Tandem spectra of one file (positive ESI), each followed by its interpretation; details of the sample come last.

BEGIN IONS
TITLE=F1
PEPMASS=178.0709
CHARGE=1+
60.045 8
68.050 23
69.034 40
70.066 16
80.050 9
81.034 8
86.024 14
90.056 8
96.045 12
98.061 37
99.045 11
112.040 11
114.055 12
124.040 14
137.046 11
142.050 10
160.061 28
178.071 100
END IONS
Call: C6H12NO5+; most likely C6H11NO5 as [M+H]+. No structure assigned. Confidence 0.82. Elutes at 100 s.
Peak formulas, by exact mass: m/z 178.071 C6H12NO5+ precursor; m/z 160.061 C6H10NO4+ (H2O lost); m/z 142.050 C6H8NO3+ (2 H2O lost); m/z 124.040 C6H6NO2+ (3 H2O lost); m/z 114.055 C5H8NO2+ (CH2O2 + H2O lost); m/z 112.040 C5H6NO2+ (CH6O3 lost); m/z 99.045 C5H7O2+ (CH5NO3 lost); m/z 98.061 C5H8NO+ (CH4O4 lost); m/z 96.045 C5H6NO+ (CH6O4 lost); m/z 90.056 C3H8NO2+ (C3H4O3 lost); m/z 86.024 C3H4NO2+ (C3H8O3 lost); m/z 81.034 C5H5O+ (CH7NO4 lost); m/z 80.050 C5H6N+ (CH6O5 lost); m/z 70.066 C4H8N+; m/z 69.034 C4H5O+; m/z 68.050 C4H6N+; m/z 60.045 C2H6NO+

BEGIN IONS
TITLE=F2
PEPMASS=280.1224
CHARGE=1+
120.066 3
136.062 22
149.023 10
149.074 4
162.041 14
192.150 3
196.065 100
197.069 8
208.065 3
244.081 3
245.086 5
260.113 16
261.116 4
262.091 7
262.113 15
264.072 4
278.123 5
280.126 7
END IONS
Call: Candidate ion formulas, none certain: C12H18N5OS+ 0.62. The first would be C12H17N5OS as [M+H]+. If C12H18N5OS+: peaks explained: 262.113 C12H16N5S+, 245.086 C12H13N4S+, 196.065 C7H10N5S+, 162.041 C6H4N5O+, 136.062 C5H6N5+. Mass differences fit H2O to 262.113. Elutes at 104 s.

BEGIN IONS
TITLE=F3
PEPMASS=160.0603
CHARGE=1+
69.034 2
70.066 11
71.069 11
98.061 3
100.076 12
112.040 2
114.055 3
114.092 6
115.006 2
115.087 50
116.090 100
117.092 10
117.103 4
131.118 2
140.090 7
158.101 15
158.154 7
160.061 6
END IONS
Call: Ion formula probably C6H10NO4+. A better scan would help confirm this. Much of the strong signal is not assigned to this ion. Elutes at 105 s.

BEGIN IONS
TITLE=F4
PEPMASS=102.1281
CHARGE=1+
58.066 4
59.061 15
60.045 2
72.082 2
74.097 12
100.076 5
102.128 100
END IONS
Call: C6H16N+; most likely C6H15N as [M+H]+. No structure assigned. Elutes at 106 s.

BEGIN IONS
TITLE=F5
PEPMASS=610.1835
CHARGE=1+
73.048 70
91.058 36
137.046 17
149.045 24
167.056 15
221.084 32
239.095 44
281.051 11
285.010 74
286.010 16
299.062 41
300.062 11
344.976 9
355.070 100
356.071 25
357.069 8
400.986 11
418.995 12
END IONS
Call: Fragments with one fitting formula: 149.045 C5H9O5+, 137.046 C5H5N4O+. Elutes at 109 s.

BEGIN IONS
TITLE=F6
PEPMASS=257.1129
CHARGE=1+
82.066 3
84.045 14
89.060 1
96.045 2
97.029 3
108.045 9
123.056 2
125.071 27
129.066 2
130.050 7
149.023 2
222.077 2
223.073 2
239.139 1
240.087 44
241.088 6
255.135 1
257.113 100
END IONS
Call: C11H17N2O5+; most likely C11H16N2O5 as [M+H]+. No structure assigned. Confidence 0.85. Elutes at 110 s.
Ranked candidates for C11H16N2O5 [M+H]+: 0.38 1-(beta-Ribofuranosyl)-1,4-dihydronicotinamide, NC(=O)C1=CN(C2OC(CO)C(O)C2O)C=CC1; 0.03 NC(=O)C1=CN(C2(O)COC(CO)C2O)C=CC1; 0.59 none of these
Peak formulas, by exact mass: m/z 257.113 C11H17N2O5+ precursor; m/z 240.087 C11H14NO5+ (NH3 lost); m/z 223.073 C10H11N2O4+ (CH6O lost); m/z 149.023 C8H5O3+; m/z 130.050 C5H8NO3+; m/z 129.066 C5H9N2O2+; m/z 125.071 C6H9N2O+; m/z 123.056 C6H7N2O+; m/z 108.045 C6H6NO+; m/z 97.029 C5H5O2+; m/z 96.045 C5H6NO+; m/z 84.045 C4H6NO+; m/z 82.066 C5H8N+

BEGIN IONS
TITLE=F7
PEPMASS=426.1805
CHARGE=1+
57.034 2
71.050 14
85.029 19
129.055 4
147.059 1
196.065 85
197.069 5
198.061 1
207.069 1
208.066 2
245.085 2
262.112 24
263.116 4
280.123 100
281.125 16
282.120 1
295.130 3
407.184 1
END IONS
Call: C18H28N5O5S+; most likely C18H27N5O5S as [M+H]+. No structure assigned. Confidence 0.83. Elutes at 111 s.
Peak formulas, by exact mass: m/z 129.055 C6H9O3+; m/z 85.029 C4H5O2+; m/z 71.050 C4H7O+

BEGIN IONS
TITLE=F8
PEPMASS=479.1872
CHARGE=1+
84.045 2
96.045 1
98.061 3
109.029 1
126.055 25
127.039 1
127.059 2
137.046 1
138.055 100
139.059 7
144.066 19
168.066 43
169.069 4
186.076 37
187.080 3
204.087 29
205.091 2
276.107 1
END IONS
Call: Likely (NAG)(NAM)-None, CC(=O)NC1C(OC2C(CO)OC(O)C(NC(C)=O)C2OC(C)C(=O)O)OC(CO)C(O)C1O or a close isomer (C19H32N2O13, [M+H-H2O]+). Likely class: Organooxygen compounds. Confidence 0.82. Elutes at 111 s.
Ranked candidates: 0.48 (NAG)(NAM)-None, CC(=O)NC1C(OC2C(CO)OC(O)C(NC(C)=O)C2OC(C)C(=O)O)OC(CO)C(O)C1O as [M+H-H2O]+; 0.07 (NAG)(anNAM)-None, CC(=O)NC1C(OC2C3COC(O3)C(NC(C)=O)C2OC(C)C(=O)O)OC(CO)C(O)C1O as [M+H]+; 0.07 beta-MurNAc-(1->4)-GlcpNAc, CC(=O)NC1C(O)OC(CO)C(OC2OC(CO)C(O)C(OC(C)C(=O)O)C2NC(C)=O)C1O as [M+H-H2O]+; 0.03 CC(=O)NC1C(OC(=O)C(C)OC2C(O)C(CO)OC(O)C2NC(C)=O)OC(CO)C(O)C1O as [M+H-H2O]+; 0.35 none of these
Peak formulas, by exact mass: m/z 204.087 C8H14NO5+; m/z 186.076 C8H12NO4+; m/z 168.066 C8H10NO3+; m/z 144.066 C6H10NO3+; m/z 138.055 C7H8NO2+; m/z 126.055 C6H8NO2+

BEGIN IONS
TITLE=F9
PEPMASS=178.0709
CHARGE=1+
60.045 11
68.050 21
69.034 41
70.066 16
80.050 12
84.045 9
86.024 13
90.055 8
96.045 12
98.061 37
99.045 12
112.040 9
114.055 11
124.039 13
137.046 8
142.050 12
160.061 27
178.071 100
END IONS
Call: C6H12NO5+; most likely C6H11NO5 as [M+H]+. No structure assigned. Confidence 0.82. Elutes at 112 s.
Peak formulas, by exact mass: m/z 178.071 C6H12NO5+ precursor; m/z 160.061 C6H10NO4+ (H2O lost); m/z 142.050 C6H8NO3+ (2 H2O lost); m/z 137.046 C4H9O5+ (C2H3N lost); m/z 124.039 C6H6NO2+ (3 H2O lost); m/z 114.055 C5H8NO2+ (CH2O2 + H2O lost); m/z 112.040 C5H6NO2+ (CH6O3 lost); m/z 99.045 C5H7O2+ (CH5NO3 lost); m/z 98.061 C5H8NO+ (CH4O4 lost); m/z 96.045 C5H6NO+ (CH6O4 lost); m/z 90.055 C3H8NO2+ (C3H4O3 lost); m/z 86.024 C3H4NO2+ (C3H8O3 lost); m/z 84.045 C4H6NO+ (C2H6O4 lost); m/z 80.050 C5H6N+ (CH6O5 lost); m/z 70.066 C4H8N+; m/z 69.034 C4H5O+; m/z 68.050 C4H6N+; m/z 60.045 C2H6NO+

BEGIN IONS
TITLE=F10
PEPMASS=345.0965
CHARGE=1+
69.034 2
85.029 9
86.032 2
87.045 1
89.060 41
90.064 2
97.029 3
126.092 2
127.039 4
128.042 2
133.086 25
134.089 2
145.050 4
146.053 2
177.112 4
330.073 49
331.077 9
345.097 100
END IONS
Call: Fragments with one fitting formula: 145.050 C6H9O4+, 133.086 C6H13O3+, 127.039 C6H7O3+, 97.029 C5H5O2+, 89.060 C4H9O2+, 85.029 C4H5O2+. Elutes at 115 s.

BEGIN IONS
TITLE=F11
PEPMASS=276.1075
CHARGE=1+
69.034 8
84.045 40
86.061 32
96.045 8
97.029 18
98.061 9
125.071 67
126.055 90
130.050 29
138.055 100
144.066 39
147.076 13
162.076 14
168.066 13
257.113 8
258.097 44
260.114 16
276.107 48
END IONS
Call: Ion formula probably C11H18NO7+. Confidence 0.79. Elutes at 118 s.
Peak formulas, by exact mass: m/z 276.107 C11H18NO7+ precursor; m/z 258.097 C11H16NO6+ (H2O lost); m/z 168.066 C8H10NO3+; m/z 162.076 C6H12NO4+; m/z 144.066 C6H10NO3+; m/z 138.055 C7H8NO2+; m/z 130.050 C5H8NO3+; m/z 126.055 C6H8NO2+; m/z 98.061 C5H8NO+; m/z 97.029 C5H5O2+; m/z 96.045 C5H6NO+; m/z 86.061 C4H8NO+; m/z 84.045 C4H6NO+; m/z 69.034 C4H5O+

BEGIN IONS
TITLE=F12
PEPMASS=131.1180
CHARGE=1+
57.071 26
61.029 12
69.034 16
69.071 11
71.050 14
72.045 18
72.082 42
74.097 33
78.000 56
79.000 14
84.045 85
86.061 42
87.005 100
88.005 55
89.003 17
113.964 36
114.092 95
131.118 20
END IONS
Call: Composition C6H15N2O+; not identified further. May be an in-source fragment. Elutes at 119 s.

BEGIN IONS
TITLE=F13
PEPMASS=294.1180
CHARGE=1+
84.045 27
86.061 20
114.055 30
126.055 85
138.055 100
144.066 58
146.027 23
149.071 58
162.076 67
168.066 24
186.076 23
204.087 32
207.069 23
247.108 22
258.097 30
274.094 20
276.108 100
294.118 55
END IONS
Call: C11H20NO8+; most likely C11H19NO8 as [M+H]+. No structure assigned. Confidence 0.77. Elutes at 119 s.
Ranked candidates for C11H19NO8 [M+H]+: 0.14 N-Acetylmuramic acid, CC(=O)NC(C=O)C(OC(C)C(=O)O)C(O)C(O)CO; 0.86 none of these
Peak formulas, by exact mass: m/z 294.118 C11H20NO8+ precursor; m/z 276.108 C11H18NO7+ (H2O lost); m/z 258.097 C11H16NO6+ (2 H2O lost); m/z 204.087 C8H14NO5+ (C3H6O3 lost); m/z 186.076 C8H12NO4+; m/z 168.066 C8H10NO3+; m/z 162.076 C6H12NO4+; m/z 144.066 C6H10NO3+; m/z 138.055 C7H8NO2+; m/z 126.055 C6H8NO2+; m/z 114.055 C5H8NO2+; m/z 86.061 C4H8NO+; m/z 84.045 C4H6NO+

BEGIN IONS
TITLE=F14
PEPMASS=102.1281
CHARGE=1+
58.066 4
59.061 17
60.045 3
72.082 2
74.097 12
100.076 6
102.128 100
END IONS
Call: C6H16N+; most likely C6H15N as [M+H]+. No structure assigned. Elutes at 119 s.

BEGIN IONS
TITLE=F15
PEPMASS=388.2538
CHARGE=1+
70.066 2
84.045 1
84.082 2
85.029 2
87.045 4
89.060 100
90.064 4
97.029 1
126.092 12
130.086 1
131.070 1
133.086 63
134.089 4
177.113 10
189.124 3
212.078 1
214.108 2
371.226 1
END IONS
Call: [M+NH4]+ of C16H34O9, probably Octaethylene glycol, OCCOCCOCCOCCOCCOCCOCCOCCO. Likely class: Organooxygen compounds. Confidence 0.90. Elutes at 124 s.
Ranked candidates for C16H34O9 [M+NH4]+: 0.90 Octaethylene glycol, OCCOCCOCCOCCOCCOCCOCCOCCO; 0.10 none of these
Peak formulas, by exact mass: m/z 177.113 C8H17O4+ (*CCOCCOCCOCCO); m/z 133.086 C6H13O3+ (*CCOCCOCCO); m/z 89.060 C4H9O2+ (*CCOCCO)

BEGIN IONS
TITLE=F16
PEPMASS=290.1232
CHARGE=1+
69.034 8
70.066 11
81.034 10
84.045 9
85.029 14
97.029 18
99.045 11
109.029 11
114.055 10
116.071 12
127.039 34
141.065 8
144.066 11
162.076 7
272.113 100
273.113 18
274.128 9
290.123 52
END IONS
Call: C12H20NO7+; most likely C12H19NO7 as [M+H]+. No structure assigned. Confidence 0.78. Elutes at 127 s.
Peak formulas, by exact mass: m/z 290.123 C12H20NO7+ precursor; m/z 272.113 C12H18NO6+ (H2O lost); m/z 162.076 C6H12NO4+; m/z 144.066 C6H10NO3+; m/z 127.039 C6H7O3+; m/z 116.071 C5H10NO2+; m/z 114.055 C5H8NO2+; m/z 109.029 C6H5O2+; m/z 99.045 C5H7O2+; m/z 97.029 C5H5O2+; m/z 85.029 C4H5O2+; m/z 84.045 C4H6NO+; m/z 81.034 C5H5O+; m/z 70.066 C4H8N+; m/z 69.034 C4H5O+

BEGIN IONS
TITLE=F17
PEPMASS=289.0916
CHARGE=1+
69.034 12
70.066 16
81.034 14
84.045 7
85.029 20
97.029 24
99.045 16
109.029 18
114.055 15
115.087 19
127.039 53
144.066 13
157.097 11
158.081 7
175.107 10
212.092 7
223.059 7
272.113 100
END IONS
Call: Mass differences fit C6H10O5 to 127.039, C6H12O6 to 109.029. Fragments with one fitting formula: 158.081 C7H12NO3+, 157.097 C7H13N2O2+, 144.066 C6H10NO3+, 127.039 C6H7O3+, 115.087 C5H11N2O+, 114.055 C5H8NO2+, 109.029 C6H5O2+, 99.045 C5H7O2+, 97.029 C5H5O2+, 85.029 C4H5O2+, 84.045 C4H6NO+, 81.034 C5H5O+. Elutes at 129 s.

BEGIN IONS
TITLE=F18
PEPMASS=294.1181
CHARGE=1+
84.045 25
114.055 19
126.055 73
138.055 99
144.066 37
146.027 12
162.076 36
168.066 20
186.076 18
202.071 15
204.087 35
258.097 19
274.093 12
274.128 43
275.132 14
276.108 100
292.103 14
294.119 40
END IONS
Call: C11H20NO8+; most likely C11H19NO8 as [M+H]+. No structure assigned. Confidence 0.76. Elutes at 130 s.
Ranked candidates for C11H19NO8 [M+H]+: 0.14 N-Acetylmuramic acid, CC(=O)NC(C=O)C(OC(C)C(=O)O)C(O)C(O)CO; 0.86 none of these
Peak formulas, by exact mass: m/z 294.119 C11H20NO8+ precursor; m/z 276.108 C11H18NO7+ (H2O lost); m/z 258.097 C11H16NO6+ (2 H2O lost); m/z 204.087 C8H14NO5+ (C3H6O3 lost); m/z 202.071 C8H12NO5+ (C3H8O3 lost); m/z 186.076 C8H12NO4+; m/z 168.066 C8H10NO3+; m/z 162.076 C6H12NO4+; m/z 144.066 C6H10NO3+; m/z 138.055 C7H8NO2+; m/z 126.055 C6H8NO2+; m/z 114.055 C5H8NO2+; m/z 84.045 C4H6NO+

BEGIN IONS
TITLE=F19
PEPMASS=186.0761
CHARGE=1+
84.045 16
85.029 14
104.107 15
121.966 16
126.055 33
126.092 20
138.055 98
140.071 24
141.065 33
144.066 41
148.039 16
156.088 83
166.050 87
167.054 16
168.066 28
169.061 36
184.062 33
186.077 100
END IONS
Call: Composition C8H12NO4+; not identified further. Elutes at 130 s.

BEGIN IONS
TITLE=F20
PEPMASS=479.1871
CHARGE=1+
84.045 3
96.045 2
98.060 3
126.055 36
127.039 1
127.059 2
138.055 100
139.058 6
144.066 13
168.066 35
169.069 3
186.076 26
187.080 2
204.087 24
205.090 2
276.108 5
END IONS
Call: Likely (NAG)(NAM)-None, CC(=O)NC1C(OC2C(CO)OC(O)C(NC(C)=O)C2OC(C)C(=O)O)OC(CO)C(O)C1O or a close isomer (C19H32N2O13, [M+H-H2O]+). Confidence 0.82. Elutes at 133 s.
Ranked candidates: 0.48 (NAG)(NAM)-None, CC(=O)NC1C(OC2C(CO)OC(O)C(NC(C)=O)C2OC(C)C(=O)O)OC(CO)C(O)C1O as [M+H-H2O]+; 0.07 (NAG)(anNAM)-None, CC(=O)NC1C(OC2C3COC(O3)C(NC(C)=O)C2OC(C)C(=O)O)OC(CO)C(O)C1O as [M+H]+; 0.07 beta-MurNAc-(1->4)-GlcpNAc, CC(=O)NC1C(O)OC(CO)C(OC2OC(CO)C(O)C(OC(C)C(=O)O)C2NC(C)=O)C1O as [M+H-H2O]+; 0.03 CC(=O)NC1C(OC(=O)C(C)OC2C(O)C(CO)OC(O)C2NC(C)=O)OC(CO)C(O)C1O as [M+H-H2O]+; 0.35 none of these
Peak formulas, by exact mass: m/z 276.108 C11H18NO7+; m/z 204.087 C8H14NO5+; m/z 186.076 C8H12NO4+; m/z 168.066 C8H10NO3+; m/z 144.066 C6H10NO3+; m/z 138.055 C7H8NO2+; m/z 126.055 C6H8NO2+

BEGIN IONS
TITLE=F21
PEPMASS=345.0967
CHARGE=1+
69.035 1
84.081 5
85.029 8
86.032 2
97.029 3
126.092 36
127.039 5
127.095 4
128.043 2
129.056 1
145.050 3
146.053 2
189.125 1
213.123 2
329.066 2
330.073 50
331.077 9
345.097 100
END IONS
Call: Fragments with one fitting formula: 127.039 C6H7O3+, 126.092 C7H12NO+, 97.029 C5H5O2+, 85.029 C4H5O2+, 84.081 C5H10N+. Elutes at 137 s.

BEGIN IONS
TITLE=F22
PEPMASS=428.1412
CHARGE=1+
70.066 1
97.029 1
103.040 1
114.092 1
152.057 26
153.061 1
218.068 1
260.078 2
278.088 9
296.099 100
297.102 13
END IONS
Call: C16H22N5O9+; most likely C16H21N5O9 as [M+H]+. No structure assigned. Likely class: Purine nucleosides. Confidence 0.86. Elutes at 139 s.

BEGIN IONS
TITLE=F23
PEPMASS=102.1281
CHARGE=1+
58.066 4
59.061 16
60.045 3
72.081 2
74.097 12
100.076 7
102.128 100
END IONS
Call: C6H16N+; most likely C6H15N as [M+H]+. No structure assigned. Elutes at 141 s.

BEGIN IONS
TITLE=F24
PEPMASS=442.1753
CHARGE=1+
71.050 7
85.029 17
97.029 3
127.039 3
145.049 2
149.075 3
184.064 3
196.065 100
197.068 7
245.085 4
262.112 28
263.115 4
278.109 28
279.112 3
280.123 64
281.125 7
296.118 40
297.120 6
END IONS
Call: Mass differences fit C6H10O4 to 296.118, C6H10O5 to 280.123, C6H12O6 to 262.112. Fragments with one fitting formula: 85.029 C4H5O2+. Elutes at 141 s.

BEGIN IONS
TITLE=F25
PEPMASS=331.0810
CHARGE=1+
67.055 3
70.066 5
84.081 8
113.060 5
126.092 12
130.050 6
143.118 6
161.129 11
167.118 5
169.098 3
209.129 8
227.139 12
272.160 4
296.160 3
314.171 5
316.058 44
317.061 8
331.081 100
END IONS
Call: Fragments with one fitting formula: 169.098 C8H13N2O2+, 167.118 C9H15N2O+, 161.129 C7H17N2O2+, 143.118 C7H15N2O+, 130.050 C5H8NO3+, 126.092 C7H12NO+, 113.060 C6H9O2+, 84.081 C5H10N+. Elutes at 143 s.

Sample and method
Sample origin: Streptomyces nojiriensis
Mass spectrometer: Q Exactive HF
Sample metadata: strain: JCM 3382; genotype: wild type; material: culture extract; genome: CP071139
Data set: LC-MS/MS analaysis of Streptomyces nojiriensis JCM 3382 for secondary metabolite screening
Tags: Streptomyces nojiriensis JCM 3382, antibiotics, nojirimycin, biosynthetic gene cluster, secondary metabolism, comparative genomics
Accession: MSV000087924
